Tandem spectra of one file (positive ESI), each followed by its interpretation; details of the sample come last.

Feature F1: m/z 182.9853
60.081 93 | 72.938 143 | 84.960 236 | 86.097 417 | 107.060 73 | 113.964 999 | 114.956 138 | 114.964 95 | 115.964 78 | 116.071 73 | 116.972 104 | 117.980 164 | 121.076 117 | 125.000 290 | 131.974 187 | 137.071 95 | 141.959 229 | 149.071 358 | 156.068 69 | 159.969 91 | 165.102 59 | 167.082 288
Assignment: Probably not a sample metabolite as such: iron adduct ion, FeC5H7N2O2+. This scan alone may not settle the call. Confidence 0.71. RT 2.1 min.

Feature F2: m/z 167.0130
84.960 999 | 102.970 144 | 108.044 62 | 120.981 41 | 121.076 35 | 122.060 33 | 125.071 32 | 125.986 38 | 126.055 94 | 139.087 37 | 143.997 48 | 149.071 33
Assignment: Probably not a sample metabolite as such: calcium adduct ion, CaC5H7N2O2+. Confidence 0.65. RT 2.1 min.

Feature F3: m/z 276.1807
74.097 999 = C4H12N+ | 184.133 149 = C10H18NO2+ (loss of C3H8O3) | 215.128 151 = C11H19O4+ (loss of C2H7NO) | 218.094 45 | 268.849 49
Assignment: Best ion formula, uncertain: C13H26NO5+. Confidence 0.83. RT 2.2 min.

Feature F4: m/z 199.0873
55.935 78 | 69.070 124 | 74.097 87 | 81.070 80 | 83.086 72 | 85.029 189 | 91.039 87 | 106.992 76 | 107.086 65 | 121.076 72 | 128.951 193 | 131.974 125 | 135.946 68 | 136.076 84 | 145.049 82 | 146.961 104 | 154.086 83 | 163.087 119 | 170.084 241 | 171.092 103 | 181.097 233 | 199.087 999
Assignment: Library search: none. Formula: undetermined. Losses from the precursor: CO to 171.092. Small ions: 171.092 C11H11N2+, 121.076 C7H9N2+, 107.086 C8H11+, 83.086 C6H11+, 81.070 C6H9+, 69.070 C5H9+. RT 2.2 min.

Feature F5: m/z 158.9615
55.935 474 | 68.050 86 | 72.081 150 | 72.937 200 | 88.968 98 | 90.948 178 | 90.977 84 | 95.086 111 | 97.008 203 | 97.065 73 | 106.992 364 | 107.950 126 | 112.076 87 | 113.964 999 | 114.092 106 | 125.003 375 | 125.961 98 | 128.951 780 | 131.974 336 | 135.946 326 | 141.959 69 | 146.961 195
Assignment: Reads as inorganic or metal-containing ion. Confidence 0.80. RT 2.2 min.

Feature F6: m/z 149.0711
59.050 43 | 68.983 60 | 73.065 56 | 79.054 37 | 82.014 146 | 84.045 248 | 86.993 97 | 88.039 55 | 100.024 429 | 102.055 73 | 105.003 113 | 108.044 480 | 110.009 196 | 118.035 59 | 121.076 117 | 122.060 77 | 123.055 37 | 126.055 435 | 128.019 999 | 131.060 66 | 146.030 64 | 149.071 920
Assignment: Best ion formula, uncertain: C8H9N2O+. This scan alone may not settle the call. Some main peaks are unassigned, so the spectrum may be mixed. RT 2.2 min.

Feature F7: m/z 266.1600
55.055 104 = C4H7+ | 69.070 49 = C5H9+ (loss of C6H15NO6) | 83.086 546 = C6H11+ (loss of C5H13NO6) | 84.089 49 | 111.081 400 = C7H11O+ (loss of C4H13NO5) | 121.101 205 = C9H13+ (loss of C2H11NO6) | 129.091 58 = C7H13O2+ (loss of C4H11NO4) | 131.085 62 = C10H11+ (loss of CH13NO6) | 139.076 84 = C8H11O2+ (loss of C3H13NO4) | 149.096 99 = C10H13O+ (loss of CH11NO5) | 157.086 362 = C8H13O3+ (loss of C3H11NO3) | 167.107 110 = C10H15O2+ (loss of CH9NO4) | 175.097 455 = C8H15O4+ (loss of C3H9NO2) | 176.100 67 | 177.091 50 = C11H13O2+ (loss of H11NO4) | 185.117 154 = C10H17O3+ (loss of CH7NO3) | 195.102 84 = C11H15O3+ (loss of H9NO3) | 213.112 888 = C11H17O4+ (loss of 2 H2O + NH3) | 214.116 102 | 231.123 999 = C11H19O5+ (loss of H2O + NH3) | 232.127 169 | 249.148 53
Assignment: A weak lead: MG 8:1;O2, C11H20O6, [M+NH4]+. Confidence 0.79. RT 2.3 min.

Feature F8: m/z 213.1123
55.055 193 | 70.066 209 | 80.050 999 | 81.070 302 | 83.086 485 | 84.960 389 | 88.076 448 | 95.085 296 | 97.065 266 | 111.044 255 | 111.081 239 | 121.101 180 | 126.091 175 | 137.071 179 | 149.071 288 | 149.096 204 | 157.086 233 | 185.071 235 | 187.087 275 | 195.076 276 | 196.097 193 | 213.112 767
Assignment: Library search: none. Formula: undetermined. Losses from the precursor: CH2O2 + H2O to 149.096, C5H8O4 to 81.070. Small ions: 157.086 C8H13O3+, 149.096 C10H13O+, 137.071 C7H9N2O+, 121.101 C9H13+, 111.081 C7H11O+, 111.044 C6H7O2+, 97.065 C6H9O+, 95.085 C7H11+, 88.076 C4H10NO+, 83.086 C6H11+, 81.070 C6H9+, 80.050 C5H6N+, 70.066 C4H8N+. RT 2.3 min.

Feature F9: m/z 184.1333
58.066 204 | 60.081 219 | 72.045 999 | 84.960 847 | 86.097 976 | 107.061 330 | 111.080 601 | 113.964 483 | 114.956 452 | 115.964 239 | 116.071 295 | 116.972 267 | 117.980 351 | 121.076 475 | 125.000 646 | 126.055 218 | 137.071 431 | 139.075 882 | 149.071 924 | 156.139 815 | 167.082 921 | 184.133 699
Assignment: Composition C10H18NO2+; not identified further. This ion alone may not settle the call. RT 2.3 min.

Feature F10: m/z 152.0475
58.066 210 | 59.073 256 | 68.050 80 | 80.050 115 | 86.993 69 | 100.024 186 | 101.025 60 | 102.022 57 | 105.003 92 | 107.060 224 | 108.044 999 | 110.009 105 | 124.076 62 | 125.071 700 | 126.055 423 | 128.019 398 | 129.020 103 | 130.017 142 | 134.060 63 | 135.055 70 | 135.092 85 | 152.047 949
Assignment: Best ion formula, uncertain: C6H11KNO+. This ion alone may not settle the call. Some main peaks are unassigned, so the spectrum may be mixed. RT 2.3 min.

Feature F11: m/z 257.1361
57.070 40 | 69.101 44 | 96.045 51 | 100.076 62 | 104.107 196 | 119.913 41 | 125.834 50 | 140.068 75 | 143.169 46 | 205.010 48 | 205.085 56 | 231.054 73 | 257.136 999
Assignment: Best ion formula, uncertain: C11H22NaO5+. This ion alone may not settle the call. RT 2.3 min.

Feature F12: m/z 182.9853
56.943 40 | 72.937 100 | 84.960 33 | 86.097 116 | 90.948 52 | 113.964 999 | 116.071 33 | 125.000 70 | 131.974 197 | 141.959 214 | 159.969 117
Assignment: Reads as inorganic or metal-containing ion. Confidence 0.80. RT 2.4 min.

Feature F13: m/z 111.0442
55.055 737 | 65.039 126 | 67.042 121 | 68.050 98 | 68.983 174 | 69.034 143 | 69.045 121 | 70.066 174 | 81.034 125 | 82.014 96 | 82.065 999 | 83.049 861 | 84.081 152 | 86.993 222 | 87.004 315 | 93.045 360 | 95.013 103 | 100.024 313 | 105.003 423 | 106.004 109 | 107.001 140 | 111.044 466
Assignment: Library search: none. Formula: undetermined. Losses from the precursor: CO to 83.049, CH2O to 81.034, C2H2O to 69.034, CH2O2 to 65.039. Small ions: 95.013 C5H3O2+, 83.049 C5H7O+, 81.034 C5H5O+, 69.045 C3H5N2+, 69.034 C4H5O+, 65.039 C5H5+. RT 2.4 min.

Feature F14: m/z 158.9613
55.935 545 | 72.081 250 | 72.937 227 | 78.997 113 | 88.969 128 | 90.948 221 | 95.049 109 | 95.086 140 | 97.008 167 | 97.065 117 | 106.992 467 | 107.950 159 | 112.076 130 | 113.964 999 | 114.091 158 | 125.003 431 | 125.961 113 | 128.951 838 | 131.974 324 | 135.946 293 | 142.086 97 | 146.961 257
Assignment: Reads as inorganic or metal-containing ion. Confidence 0.80. RT 2.4 min.

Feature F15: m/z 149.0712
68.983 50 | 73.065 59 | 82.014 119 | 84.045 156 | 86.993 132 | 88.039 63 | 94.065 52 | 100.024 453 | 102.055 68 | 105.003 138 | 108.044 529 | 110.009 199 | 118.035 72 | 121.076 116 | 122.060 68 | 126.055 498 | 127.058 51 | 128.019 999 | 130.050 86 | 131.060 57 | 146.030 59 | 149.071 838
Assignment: Best ion formula, uncertain: C8H9N2O+. This scan alone may not settle the call. Some main peaks are unassigned, so the spectrum may be mixed. RT 2.4 min.

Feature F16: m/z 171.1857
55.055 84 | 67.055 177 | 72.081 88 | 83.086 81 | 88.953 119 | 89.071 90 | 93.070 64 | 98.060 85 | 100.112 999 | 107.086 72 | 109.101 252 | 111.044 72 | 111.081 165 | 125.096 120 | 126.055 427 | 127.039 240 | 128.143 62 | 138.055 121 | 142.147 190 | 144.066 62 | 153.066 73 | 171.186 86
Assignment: Ion C10H23N2+, likely [M+H]+ of C10H22N2; structure open. RT 2.5 min.

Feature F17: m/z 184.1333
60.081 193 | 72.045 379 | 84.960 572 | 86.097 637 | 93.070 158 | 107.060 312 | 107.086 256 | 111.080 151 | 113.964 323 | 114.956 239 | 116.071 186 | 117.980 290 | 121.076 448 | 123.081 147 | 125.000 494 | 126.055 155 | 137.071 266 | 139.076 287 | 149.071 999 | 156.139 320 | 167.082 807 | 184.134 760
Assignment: Composition C10H18NO2+; not identified further. This ion alone may not settle the call. RT 2.5 min.

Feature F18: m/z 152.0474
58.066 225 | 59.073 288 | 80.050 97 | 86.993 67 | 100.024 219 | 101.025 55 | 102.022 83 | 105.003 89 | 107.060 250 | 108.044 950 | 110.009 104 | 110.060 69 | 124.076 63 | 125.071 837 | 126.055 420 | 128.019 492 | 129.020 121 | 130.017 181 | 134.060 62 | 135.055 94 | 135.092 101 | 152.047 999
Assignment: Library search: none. Formula: undetermined. Small ions: 108.044 C6H6NO+, 80.050 C5H6N+. RT 2.5 min.

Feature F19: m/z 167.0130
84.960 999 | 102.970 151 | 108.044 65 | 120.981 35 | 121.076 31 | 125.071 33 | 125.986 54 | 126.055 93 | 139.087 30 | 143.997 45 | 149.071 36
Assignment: Probably not a sample metabolite as such: calcium adduct ion, CaC5H7N2O2+. Confidence 0.65. RT 2.5 min.

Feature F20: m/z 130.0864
55.055 100 = C4H7+ (loss of C2H5NO2) | 67.055 132 = C5H7+ (loss of CH5NO2) | 69.070 108 = C5H9+ (loss of CH3NO2) | 71.930 107 | 74.097 112 = C4H12N+ (loss of C2O2) | 83.049 167 = C5H7O+ (loss of CH5NO) | 84.045 387 = C4H6NO+ (loss of C2H6O) | 84.081 524 = C5H10N+ (loss of CH2O2) | 85.065 102 = C5H9O+ (loss of CH3NO) | 87.004 136 | 88.076 150 = C4H10NO+ (loss of C2H2O) | 88.953 622 | 89.940 103 | 95.049 144 = C6H7O+ (loss of H2O + NH3) | 97.008 154 | 102.091 191 = C5H12NO+ (loss of CO) | 106.963 106 | 107.950 131 | 112.076 478 = C6H10NO+ (loss of H2O) | 113.060 121 = C6H9O2+ (loss of NH3) | 113.964 108 | 130.086 999 = precursor
Assignment: Ion C6H12NO2+, likely [M+H]+ of C6H11NO2; structure open. Confidence 0.82. RT 2.5 min.

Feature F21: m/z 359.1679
61.029 34 = C2H5O2+ | 74.097 35 | 85.029 205 = C4H5O2+ | 91.039 122 = C3H7O3+ | 97.028 85 = C5H5O2+ | 120.896 24 | 127.039 118 = C6H7O3+ | 145.050 189 = C6H9O4+ | 163.060 170 = C6H11O5+ (loss of C9H17NaO3) | 176.037 24 | 193.233 27 | 234.935 25 | 329.063 27 | 359.168 999 = precursor
Assignment: Ion C15H28NaO8+, likely [M+Na]+ of C15H28O8; structure open. This ion alone may not settle the call. Confidence 0.74. RT 2.7 min.

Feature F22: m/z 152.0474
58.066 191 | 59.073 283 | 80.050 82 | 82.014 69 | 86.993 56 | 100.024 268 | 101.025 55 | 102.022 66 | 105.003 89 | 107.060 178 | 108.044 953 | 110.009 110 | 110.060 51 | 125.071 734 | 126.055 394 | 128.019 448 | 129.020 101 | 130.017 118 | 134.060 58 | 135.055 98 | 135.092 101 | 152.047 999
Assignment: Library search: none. Formula: undetermined. Small ions: 108.044 C6H6NO+, 80.050 C5H6N+, 58.066 C3H8N+. RT 2.7 min.

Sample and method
Organism: Homo sapiens
MS platform: Q Exactive
Run details: material: human milk
